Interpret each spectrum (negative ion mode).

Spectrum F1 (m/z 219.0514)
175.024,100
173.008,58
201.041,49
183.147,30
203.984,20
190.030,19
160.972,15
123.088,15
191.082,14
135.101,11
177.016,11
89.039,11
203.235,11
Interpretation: Best ion formula, uncertain: C8H11O7-. A better scan would help confirm this. tR 540 s. Energy setting: 35.

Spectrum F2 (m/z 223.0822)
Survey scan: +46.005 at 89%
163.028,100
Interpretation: Best ion formula, uncertain: C8H15O7-. Another ion of the same compound would help confirm this. Much of the strong signal is not assigned to this ion. tR 543 s. Energy setting: 35.

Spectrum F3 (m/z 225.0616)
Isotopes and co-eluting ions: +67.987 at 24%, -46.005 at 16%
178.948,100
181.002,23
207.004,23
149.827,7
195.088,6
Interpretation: Best ion formula, uncertain: C7H13O8-. Much of the strong signal is not assigned to this ion. tR 544 s. Energy setting: 35.

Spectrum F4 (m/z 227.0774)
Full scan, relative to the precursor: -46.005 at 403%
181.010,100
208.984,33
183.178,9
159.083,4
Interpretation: Best ion formula, uncertain: C7H15O8-. Another ion of the same compound would help confirm this. Much of the strong signal is not assigned to this ion. tR 547 s. Energy setting: 35.

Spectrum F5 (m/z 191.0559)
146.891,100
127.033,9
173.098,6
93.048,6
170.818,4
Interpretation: Best ion formula, uncertain: C7H11O6-. Much of the strong signal is not assigned to this ion. tR 551 s. Energy setting: 35.

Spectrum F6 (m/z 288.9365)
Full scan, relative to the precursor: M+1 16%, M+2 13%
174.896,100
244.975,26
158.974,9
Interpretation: Reads as inorganic or metal-containing ion. A better scan would help confirm this. tR 554 s. Energy setting: 35.

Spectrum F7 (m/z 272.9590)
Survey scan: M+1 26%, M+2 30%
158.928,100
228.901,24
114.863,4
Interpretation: Reads as inorganic or metal-containing ion. tR 554 s. Energy setting: 35.

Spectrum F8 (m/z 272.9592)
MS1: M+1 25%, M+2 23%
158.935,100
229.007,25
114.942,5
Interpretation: Reads as inorganic or metal-containing ion. tR 560 s. Energy setting: 35.

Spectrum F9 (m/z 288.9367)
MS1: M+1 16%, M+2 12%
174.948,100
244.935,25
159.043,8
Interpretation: Reads as inorganic or metal-containing ion. tR 560 s. Energy setting: 35.

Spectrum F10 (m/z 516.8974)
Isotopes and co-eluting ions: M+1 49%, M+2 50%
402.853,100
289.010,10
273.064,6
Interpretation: Reads as inorganic or metal-containing ion. A better scan would help confirm this. tR 561 s. Energy setting: 35.

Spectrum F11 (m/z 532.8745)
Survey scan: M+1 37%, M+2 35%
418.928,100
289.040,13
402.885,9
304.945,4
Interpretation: Reads as inorganic or metal-containing ion. tR 561 s. Energy setting: 35.

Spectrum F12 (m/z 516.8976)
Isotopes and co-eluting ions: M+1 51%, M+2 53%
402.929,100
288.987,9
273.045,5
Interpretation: Reads as inorganic or metal-containing ion. A better scan would help confirm this. tR 566 s. Energy setting: 35.

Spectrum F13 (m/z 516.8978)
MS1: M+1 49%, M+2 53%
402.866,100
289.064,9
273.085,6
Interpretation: Reads as inorganic or metal-containing ion. A better scan would help confirm this. tR 571 s. Energy setting: 35.

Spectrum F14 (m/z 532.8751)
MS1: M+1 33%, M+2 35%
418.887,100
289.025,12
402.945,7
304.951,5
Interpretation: Reads as inorganic or metal-containing ion. A better scan would help confirm this. tR 571 s. Energy setting: 35.

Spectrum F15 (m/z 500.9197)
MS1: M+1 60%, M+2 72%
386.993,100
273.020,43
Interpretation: Reads as inorganic or metal-containing ion. A better scan would help confirm this. tR 572 s. Energy setting: 35.

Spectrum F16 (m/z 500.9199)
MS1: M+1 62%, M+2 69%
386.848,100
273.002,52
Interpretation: Reads as inorganic or metal-containing ion. A better scan would help confirm this. tR 581 s. Energy setting: 35.

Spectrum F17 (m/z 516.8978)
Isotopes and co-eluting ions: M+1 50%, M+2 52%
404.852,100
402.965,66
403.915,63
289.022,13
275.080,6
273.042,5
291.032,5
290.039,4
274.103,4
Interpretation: Reads as inorganic or metal-containing ion. tR 582 s. Energy setting: 35.

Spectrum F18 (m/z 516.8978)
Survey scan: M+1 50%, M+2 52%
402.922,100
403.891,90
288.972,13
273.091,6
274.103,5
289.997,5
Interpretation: Reads as inorganic or metal-containing ion. tR 582 s. Energy setting: 35.

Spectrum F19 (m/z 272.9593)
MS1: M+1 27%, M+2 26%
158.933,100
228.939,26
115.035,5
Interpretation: Reads as inorganic or metal-containing ion. tR 587 s. Energy setting: 35.

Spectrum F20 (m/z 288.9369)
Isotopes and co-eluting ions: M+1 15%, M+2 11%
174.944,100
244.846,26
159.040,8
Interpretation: Reads as inorganic or metal-containing ion. tR 587 s. Energy setting: 35.

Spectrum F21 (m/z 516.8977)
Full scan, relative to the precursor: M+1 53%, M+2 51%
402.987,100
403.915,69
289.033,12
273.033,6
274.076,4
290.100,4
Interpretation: Reads as inorganic or metal-containing ion. tR 588 s. Energy setting: 35.

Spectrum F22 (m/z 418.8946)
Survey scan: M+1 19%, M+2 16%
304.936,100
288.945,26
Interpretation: Reads as inorganic or metal-containing ion. tR 588 s. Energy setting: 35.

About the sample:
Listed for the study as a whole: Petroselinum crispum, blank sample
MS platform: LTQ-FT (Thermo Fisher Scientific)
Sample: tissue: shoot; cultivar: Paramount; treatment: greenhouse grown, 15N labeled; organism: Petroselinum crispum
Data set: LC-MS analysis of parsley
Accession: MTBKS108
